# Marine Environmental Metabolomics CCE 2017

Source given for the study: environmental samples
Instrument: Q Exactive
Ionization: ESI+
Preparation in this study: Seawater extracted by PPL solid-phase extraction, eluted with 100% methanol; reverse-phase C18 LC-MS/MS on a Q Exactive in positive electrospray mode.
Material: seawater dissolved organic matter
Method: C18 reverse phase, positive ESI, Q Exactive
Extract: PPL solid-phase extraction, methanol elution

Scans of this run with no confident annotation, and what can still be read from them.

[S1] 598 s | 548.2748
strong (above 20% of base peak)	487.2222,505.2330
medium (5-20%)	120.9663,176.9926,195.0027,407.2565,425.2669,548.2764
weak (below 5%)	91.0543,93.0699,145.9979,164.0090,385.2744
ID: Likely the lipid LPE 22:6 (C27H44NO7P, [M+Na]+). Confidence 0.78.
Fragment ions: 548.2764 C27H44NNaO7P+ precursor; 505.2330 C25H39NaO7P+ (C2H5N lost); 487.2222 C25H37NaO6P+ (C2H7NO lost); 385.2744 C25H37O3+ (C2H7NNaO4P lost); 195.0027 C3H9NaO6P+; 176.9926 C3H7NaO5P+; 93.0699 C7H9+

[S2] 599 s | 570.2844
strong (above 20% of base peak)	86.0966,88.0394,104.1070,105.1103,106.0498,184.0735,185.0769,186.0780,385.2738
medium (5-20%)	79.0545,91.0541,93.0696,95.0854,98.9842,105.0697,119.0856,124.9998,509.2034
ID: A weak lead: LPS 22:6, C28H44NO9P, [M+H]+. This scan alone may not settle the call. Confidence 0.56.
Fragment ions: 385.2738 C25H37O3+ (C3H8NO6P lost); 184.0735 C5H15NO4P+; 124.9998 C2H6O4P+; 119.0856 C9H11+; 106.0498 C3H8NO3+; 105.0697 C8H9+; 104.1070 C5H14NO+; 98.9842 H4O4P+; 95.0854 C7H11+; 93.0696 C7H9+; 91.0541 C7H7+; 88.0394 C3H6NO2+; 86.0966 C5H12N+; 79.0545 C6H7+

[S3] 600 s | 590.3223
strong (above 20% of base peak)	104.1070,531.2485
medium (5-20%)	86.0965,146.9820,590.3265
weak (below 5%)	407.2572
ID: A weak lead: LPC 22:6, C30H50NO7P, [M+Na]+. Confidence 0.60.
Fragment ions: 590.3265 C30H50NNaO7P+ precursor; 531.2485 C27H41NaO7P+ (C3H9N lost); 146.9820 C2H5NaO4P+; 104.1070 C5H14NO+; 86.0965 C5H12N+

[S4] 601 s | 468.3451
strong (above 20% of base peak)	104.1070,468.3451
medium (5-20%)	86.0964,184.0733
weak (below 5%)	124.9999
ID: Likely the lipid LPC O-15:0 (C23H50NO6P, [M+H]+). Confidence 0.83.
Fragment ions: 468.3451 C23H51NO6P+ precursor; 184.0733 C5H15NO4P+; 124.9999 C2H6O4P+; 104.1070 C5H14NO+; 86.0964 C5H12N+

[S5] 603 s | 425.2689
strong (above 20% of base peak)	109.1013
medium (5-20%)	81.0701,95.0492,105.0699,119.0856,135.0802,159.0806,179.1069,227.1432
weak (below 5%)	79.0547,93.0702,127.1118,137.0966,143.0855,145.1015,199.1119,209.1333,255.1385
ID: Tentatively Apo-10a(2)-fucoxanthinal, CC(C=CC=O)=CC=CC=C(C)C=CC=C(C)C(=O)CC12OC1(C)CC(O)CC2(C)C or a related isomer (C27H36O4, [M+H]+). Likely class: Prenol lipids. Confidence 0.51.
Fragment ions: 255.1385 C17H19O2+ (C10H18O2 lost); 227.1432 C16H19O+ (C11H18O3 lost); 199.1119 C14H15O+; 179.1069 C11H15O2+; 159.0806 C11H11O+; 143.0855 C11H11+; 135.0802 C9H11O+; 119.0856 C9H11+; 109.1013 C8H13+; 105.0699 C8H9+; 95.0492 C6H7O+; 81.0701 C6H9+
Structure candidates for C27H36O4 [M+H]+, most likely first: Apo-10a(2)-fucoxanthinal, CC(C=CC=O)=CC=CC=C(C)C=CC=C(C)C(=O)CC12OC1(C)CC(O)CC2(C)C (0.40); CC(C=CC=O)=CC=CC=C(C)C=CC=C(C)C(=O)CC(=O)C1(C)CC(O)CC1(C)C (in silico) (0.05); not listed (0.55)

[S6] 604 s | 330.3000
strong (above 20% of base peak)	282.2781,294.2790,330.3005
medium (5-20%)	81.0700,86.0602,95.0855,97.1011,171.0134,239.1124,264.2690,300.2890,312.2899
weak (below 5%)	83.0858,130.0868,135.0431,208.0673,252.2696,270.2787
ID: The ion is C19H40NO3+. Confidence 0.99.
Fragment ions: 330.3005 C19H40NO3+ precursor; 312.2899 C19H38NO2+ (H2O lost); 300.2890 C18H38NO2+ (CH2O lost); 294.2790 C19H36NO+ (2 H2O lost); 270.2787 C17H36NO+ (C2H4O2 lost); 264.2690 C18H34N+ (CH6O3 lost); 252.2696 C17H34N+ (C2H6O3 lost); 130.0868 C6H12NO2+; 97.1011 C7H13+; 95.0855 C7H11+; 86.0602 C4H8NO+; 83.0858 C6H11+; 81.0700 C6H9+

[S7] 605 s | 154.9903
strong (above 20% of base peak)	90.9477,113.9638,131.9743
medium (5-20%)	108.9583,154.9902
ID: Reads as inorganic or metal-containing ion. Confidence 0.80.

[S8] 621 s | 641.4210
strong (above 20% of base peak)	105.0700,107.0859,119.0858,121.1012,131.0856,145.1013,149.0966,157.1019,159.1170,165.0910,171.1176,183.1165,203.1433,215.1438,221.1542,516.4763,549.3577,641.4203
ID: The ion is C42H57O5+. Confidence 0.95.
Fragment ions: 641.4203 C42H57O5+ precursor; 549.3577 C35H49O5+ (C7H8 lost); 221.1542 C14H21O2+; 215.1438 C15H19O+; 203.1433 C14H19O+; 183.1165 C14H15+; 171.1176 C13H15+; 165.0910 C10H13O2+; 159.1170 C12H15+; 157.1019 C12H13+; 149.0966 C10H13O+; 145.1013 C11H13+; 131.0856 C10H11+; 121.1012 C9H13+; 119.0858 C9H11+; 107.0859 C8H11+; 105.0700 C8H9+
Structure candidates for C42H58O6 [M+H-H2O]+, most likely first: Fucoxanthin, CC(=O)OC1CC(C)(C)C(=C=CC(C)=CC=CC(C)=CC=CC=C(C)C=CC=C(C)C(=O)CC23OC2(C)CC(O)CC3(C)C)C(C)(O)C1 (0.23); not listed (0.77)

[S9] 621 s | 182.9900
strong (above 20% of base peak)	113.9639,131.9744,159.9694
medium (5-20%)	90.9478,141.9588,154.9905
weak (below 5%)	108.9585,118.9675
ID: Reads as inorganic or metal-containing ion. Confidence 0.80.

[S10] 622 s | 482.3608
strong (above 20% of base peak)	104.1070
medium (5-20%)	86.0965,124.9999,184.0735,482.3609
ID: Likely the lipid LPC O-16:0 (C24H52NO6P, [M+H]+). Confidence 0.84.
Fragment ions: 482.3609 C24H53NO6P+ precursor; 184.0735 C5H15NO4P+; 124.9999 C2H6O4P+; 104.1070 C5H14NO+; 86.0965 C5H12N+

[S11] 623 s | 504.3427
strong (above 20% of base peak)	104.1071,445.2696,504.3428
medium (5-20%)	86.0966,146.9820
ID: A weak lead: LPC O-16:0, C24H52NO6P, [M+Na]+. Confidence 0.64.
Fragment ions: 504.3428 C24H52NNaO6P+ precursor; 445.2696 C21H43NaO6P+ (C3H9N lost); 146.9820 C2H5NaO4P+; 104.1071 C5H14NO+; 86.0966 C5H12N+

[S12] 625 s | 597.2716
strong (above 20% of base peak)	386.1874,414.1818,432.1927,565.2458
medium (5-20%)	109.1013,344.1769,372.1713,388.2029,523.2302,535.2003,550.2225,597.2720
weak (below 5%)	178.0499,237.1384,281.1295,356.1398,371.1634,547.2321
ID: Mass differences fit CH4O to 565.2458. Small ions: 109.1013 C8H13+. No formula scored well. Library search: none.

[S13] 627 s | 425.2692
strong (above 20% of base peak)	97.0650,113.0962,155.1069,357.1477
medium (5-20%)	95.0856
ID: Ion formula probably C27H37O4+. Confidence 0.59.
Fragment ions: 155.1069 C9H15O2+; 113.0962 C7H13O+; 97.0650 C6H9O+; 95.0856 C7H11+

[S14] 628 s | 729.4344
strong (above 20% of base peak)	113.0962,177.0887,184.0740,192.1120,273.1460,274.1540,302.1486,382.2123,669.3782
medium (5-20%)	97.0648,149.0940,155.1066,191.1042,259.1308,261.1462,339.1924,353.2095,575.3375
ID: Small ions: 155.1066 C9H15O2+, 113.0962 C7H13O+, 97.0648 C6H9O+. No formula scored well. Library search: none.

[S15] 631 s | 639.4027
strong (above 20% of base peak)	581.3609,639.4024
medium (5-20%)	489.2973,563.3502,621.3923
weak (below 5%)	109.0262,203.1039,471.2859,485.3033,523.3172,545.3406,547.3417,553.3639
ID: Ion C40H56NaO5+, likely [M+Na]+ of C40H56O5; structure open. Likely class: Prenol lipids. This ion alone may not settle the call. Confidence 0.90.
Fragment ions: 639.4024 C40H56NaO5+ precursor; 621.3923 C40H54NaO4+ (H2O lost); 581.3609 C37H50NaO4+ (C3H6O lost); 563.3502 C37H48NaO3+ (C3H8O2 lost); 553.3639 C36H50NaO3+ (C4H6O2 lost); 523.3172 C34H44NaO3+ (C6H12O2 lost); 489.2973 C30H42NaO4+ (C10H14O lost); 485.3033 C31H42NaO3+ (C9H14O2 lost)

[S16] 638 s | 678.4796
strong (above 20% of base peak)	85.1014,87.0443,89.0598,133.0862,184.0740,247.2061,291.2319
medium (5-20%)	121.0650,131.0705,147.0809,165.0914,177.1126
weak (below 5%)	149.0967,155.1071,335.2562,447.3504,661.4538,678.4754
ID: Small ions: 165.0914 C10H13O2+, 133.0862 C6H13O3+, 131.0705 C6H11O3+, 121.0650 C8H9O+, 89.0598 C4H9O2+, 87.0443 C4H7O2+, 85.1014 C6H13+. Commonly read as 133.0862 (polyethylene glycol unit), 89.0598 (polyethylene glycol unit), though other structures fit. No formula scored well. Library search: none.

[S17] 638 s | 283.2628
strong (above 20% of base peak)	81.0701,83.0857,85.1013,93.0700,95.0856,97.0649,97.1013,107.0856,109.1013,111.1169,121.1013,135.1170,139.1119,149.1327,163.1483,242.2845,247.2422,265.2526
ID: Ion C18H35O2+, likely [M+H]+ of C18H34O2; structure open. Confidence 0.75.
Fragment ions: 265.2526 C18H33O+ (H2O lost); 247.2422 C18H31+ (2 H2O lost); 149.1327 C11H17+ (C7H18O2 lost); 139.1119 C9H15O+ (C9H20O lost); 135.1170 C10H15+ (C8H20O2 lost); 121.1013 C9H13+ (C9H22O2 lost); 111.1169 C8H15+ (C10H20O2 lost); 109.1013 C8H13+ (C10H22O2 lost); 107.0856 C8H11+ (C10H24O2 lost); 97.1013 C7H13+ (C11H22O2 lost); 97.0649 C6H9O+ (C12H26O lost); 95.0856 C7H11+ (C11H24O2 lost); 93.0700 C7H9+ (C11H26O2 lost); 85.1013 C6H13+ (C12H22O2 lost); 83.0857 C6H11+; 81.0701 C6H9+

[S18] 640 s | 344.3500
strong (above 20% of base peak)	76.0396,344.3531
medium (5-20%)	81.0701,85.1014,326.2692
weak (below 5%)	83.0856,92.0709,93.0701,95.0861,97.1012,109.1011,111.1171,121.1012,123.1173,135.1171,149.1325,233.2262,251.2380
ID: Small ions: 135.1171 C10H15+, 123.1173 C9H15+, 121.1012 C9H13+, 97.1012 C7H13+, 95.0861 C7H11+, 93.0701 C7H9+, 85.1014 C6H13+, 83.0856 C6H11+, 81.0701 C6H9+, 76.0396 C2H6NO2+. No formula scored well. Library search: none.

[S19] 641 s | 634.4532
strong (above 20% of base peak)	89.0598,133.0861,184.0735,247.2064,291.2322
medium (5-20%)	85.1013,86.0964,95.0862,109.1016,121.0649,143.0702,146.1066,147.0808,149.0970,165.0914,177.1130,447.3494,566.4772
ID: Small ions: 165.0914 C10H13O2+, 143.0702 C7H11O3+, 133.0861 C6H13O3+, 121.0649 C8H9O+, 109.1016 C8H13+, 95.0862 C7H11+, 89.0598 C4H9O2+, 86.0964 C5H12N+, 85.1013 C6H13+. Commonly read as 133.0861 (polyethylene glycol unit), 89.0598 (polyethylene glycol unit), though other structures fit. No formula scored well. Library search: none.

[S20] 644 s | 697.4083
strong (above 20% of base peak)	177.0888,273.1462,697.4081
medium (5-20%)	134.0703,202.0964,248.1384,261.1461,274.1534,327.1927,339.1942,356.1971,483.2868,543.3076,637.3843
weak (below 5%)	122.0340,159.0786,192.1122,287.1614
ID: Ranked ion formulas (unconfirmed): C42H58NaO7+ (score 0.19, explains 94%). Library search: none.

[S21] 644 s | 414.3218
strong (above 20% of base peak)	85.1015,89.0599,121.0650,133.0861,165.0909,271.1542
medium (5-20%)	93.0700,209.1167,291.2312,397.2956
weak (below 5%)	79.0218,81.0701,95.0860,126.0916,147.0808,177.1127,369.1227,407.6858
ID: Ion C23H44NO5+, likely [M+NH4]+ of C23H40O5; structure open. Confidence 0.99.
Fragment ions: 397.2956 C23H41O5+ (NH3 lost); 271.1542 C14H23O5+ (C9H21N lost); 209.1167 C12H17O3+; 165.0909 C10H13O2+; 147.0808 C10H11O+; 121.0650 C8H9O+; 95.0860 C7H11+; 93.0700 C7H9+; 85.1015 C6H13+; 81.0701 C6H9+
Structure candidates for C23H40O5 [M+NH4]+, most likely first: CCCCCCC(C)(C)c1ccc(OCCOCCOCCOCCO)cc1 (0.30); not listed (0.70)

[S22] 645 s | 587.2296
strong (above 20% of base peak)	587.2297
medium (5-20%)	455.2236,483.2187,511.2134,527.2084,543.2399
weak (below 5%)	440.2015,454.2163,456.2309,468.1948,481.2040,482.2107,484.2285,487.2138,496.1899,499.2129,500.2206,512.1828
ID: Ion C35H31N4O5+, likely [M+H]+ of C35H30N4O5; structure open. Confidence 0.74.
Fragment ions: 587.2297 C35H31N4O5+ precursor; 543.2399 C34H31N4O3+ (CO2 lost); 527.2084 C33H27N4O3+ (C2H4O2 lost); 511.2134 C33H27N4O2+ (C2H4O3 lost); 500.2206 C32H28N4O2+•; 499.2129 C32H27N4O2+ (C3H4O3 lost); 487.2138 C31H27N4O2+ (C4H4O3 lost); 484.2285 C34H30NO2+ (CHN3O3 lost); 454.2163 C33H28NO+ (C2H3N3O4 lost); 440.2015 C32H26NO+ (C3H5N3O4 lost)
Structure candidates for C35H30N4O5 [M+H]+, most likely first: C=CC1=C(C)c2cc3[nH]c(c(C=CC(=O)O)c3C)c3c4nc(cc5[nH]c(cc1n2)c(C)c5C=C)C(C)=C4C(=O)C3C(=O)OC (0.30); not listed (0.70)

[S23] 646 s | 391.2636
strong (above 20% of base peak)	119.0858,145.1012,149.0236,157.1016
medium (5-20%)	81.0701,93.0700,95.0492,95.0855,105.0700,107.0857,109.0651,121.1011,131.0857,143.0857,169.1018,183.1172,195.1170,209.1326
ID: Small ions: 169.1018 C13H13+, 157.1016 C12H13+, 145.1012 C11H13+, 143.0857 C11H11+, 131.0857 C10H11+, 121.1011 C9H13+, 119.0858 C9H11+, 109.0651 C7H9O+, 107.0857 C8H11+, 105.0700 C8H9+, 95.0855 C7H11+, 95.0492 C6H7O+, 93.0700 C7H9+, 81.0701 C6H9+. No formula scored well. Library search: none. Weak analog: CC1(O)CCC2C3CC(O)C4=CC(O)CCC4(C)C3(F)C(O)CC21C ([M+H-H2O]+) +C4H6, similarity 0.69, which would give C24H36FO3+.

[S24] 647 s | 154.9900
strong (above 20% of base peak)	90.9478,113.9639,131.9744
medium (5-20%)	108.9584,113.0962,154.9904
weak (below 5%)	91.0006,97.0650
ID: Reads as inorganic or metal-containing ion. Confidence 0.80.

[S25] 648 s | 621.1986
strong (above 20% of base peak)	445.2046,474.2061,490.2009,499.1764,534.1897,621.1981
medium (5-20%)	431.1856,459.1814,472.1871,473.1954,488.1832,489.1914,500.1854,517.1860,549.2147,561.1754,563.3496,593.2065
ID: Ranked ion formulas (unconfirmed): C34H29N4O8+ (score 0.09, explains 86%). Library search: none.
